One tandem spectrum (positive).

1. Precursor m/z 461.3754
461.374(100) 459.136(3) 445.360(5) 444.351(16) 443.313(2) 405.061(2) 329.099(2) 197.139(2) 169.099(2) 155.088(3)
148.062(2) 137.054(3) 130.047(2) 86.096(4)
Tentative composition C28H49N2O3+. It comes off at 234 s.
Annotated peaks: m/z 86.096 C5H12N+; m/z 169.099 C8H13N2O2+; m/z 444.351 C28H46NO3+ (NH3 lost); m/z 461.374 precursor

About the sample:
Species: Homo sapiens
Acquired on: impact
Run details: method: C18 reverse phase, ESI positive, Maxis Impact HD; time: day 2; material: feces; extract: ethanol-water (9:1); clinical group: healthy
Data set: Malawi Legume Study
Keywords: Stool, metabolomics
